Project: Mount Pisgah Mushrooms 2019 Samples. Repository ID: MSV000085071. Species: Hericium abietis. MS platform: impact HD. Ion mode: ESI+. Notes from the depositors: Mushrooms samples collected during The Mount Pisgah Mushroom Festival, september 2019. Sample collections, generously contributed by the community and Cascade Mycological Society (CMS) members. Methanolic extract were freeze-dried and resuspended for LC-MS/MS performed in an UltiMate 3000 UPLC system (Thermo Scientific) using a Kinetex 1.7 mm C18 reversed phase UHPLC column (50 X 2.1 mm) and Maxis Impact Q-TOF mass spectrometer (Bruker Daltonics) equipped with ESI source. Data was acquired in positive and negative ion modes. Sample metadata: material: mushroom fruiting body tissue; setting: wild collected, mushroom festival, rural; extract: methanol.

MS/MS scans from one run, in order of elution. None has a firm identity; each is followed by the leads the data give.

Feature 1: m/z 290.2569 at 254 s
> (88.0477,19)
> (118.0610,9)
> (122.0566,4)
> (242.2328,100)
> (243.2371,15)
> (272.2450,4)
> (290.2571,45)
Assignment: Unassigned.

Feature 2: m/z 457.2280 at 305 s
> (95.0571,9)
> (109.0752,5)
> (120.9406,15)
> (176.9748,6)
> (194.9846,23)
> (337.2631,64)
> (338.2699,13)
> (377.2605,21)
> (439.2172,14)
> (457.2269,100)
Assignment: Mass differences fit H2O to 439.2172, HPO3 to 377.2605. Small ions: 109.0752 C6H9N2+.

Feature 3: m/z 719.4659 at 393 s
> (120.9421,43)
> (263.2210,23) [C14H31O4+]
> (599.5040,62) [C37H68NaO4+]
> (600.5029,29)
> (601.5120,24)
> (621.4876,100) [C39H66NaO4+ (loss of H3PO4)]
> (622.4908,38)
> (623.4984,18) [C39H68NaO4+ (loss of HO4P)]
> (717.4431,17)
> (719.4620,45) [precursor]
Assignment: Best ion formula, uncertain: C39H69NaO8P+.

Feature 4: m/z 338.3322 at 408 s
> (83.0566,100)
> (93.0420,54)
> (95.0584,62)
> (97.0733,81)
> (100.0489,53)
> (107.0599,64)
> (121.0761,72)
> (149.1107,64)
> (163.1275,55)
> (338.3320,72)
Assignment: Small ions: 121.0761 C7H9N2+, 107.0599 C6H7N2+.

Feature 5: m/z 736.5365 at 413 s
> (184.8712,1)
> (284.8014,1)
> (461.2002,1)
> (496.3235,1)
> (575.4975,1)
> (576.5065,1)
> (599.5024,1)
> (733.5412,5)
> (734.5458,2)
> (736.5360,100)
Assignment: Best ion formula, uncertain: C40H75NNaO9+. Another ion of the same compound would help confirm this.

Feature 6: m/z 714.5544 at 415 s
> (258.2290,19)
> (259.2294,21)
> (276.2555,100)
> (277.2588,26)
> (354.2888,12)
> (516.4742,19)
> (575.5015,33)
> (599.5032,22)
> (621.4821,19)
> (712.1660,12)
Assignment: Best ion formula, uncertain: C40H76NO9+.

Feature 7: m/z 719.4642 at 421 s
> (575.5035,100)
> (576.5080,40)
> (577.5141,28)
> (599.5007,66) [C37H68NaO4+]
> (600.5074,37)
> (601.5162,20)
> (621.4835,85) [C39H66NaO4+ (loss of H3PO4)]
> (622.4899,44) [C39H67NaO4+•]
> (717.4421,29)
> (719.4625,38) [precursor]
Assignment: Ion C39H69NaO8P+, likely [M+Na]+ of C39H69O8P; structure open. A better scan would help confirm this.

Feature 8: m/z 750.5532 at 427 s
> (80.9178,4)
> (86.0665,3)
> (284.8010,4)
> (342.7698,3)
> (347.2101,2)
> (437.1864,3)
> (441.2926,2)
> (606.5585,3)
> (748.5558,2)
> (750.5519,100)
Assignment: Best ion formula, uncertain: C41H77NNaO9+. A better scan would help confirm this.
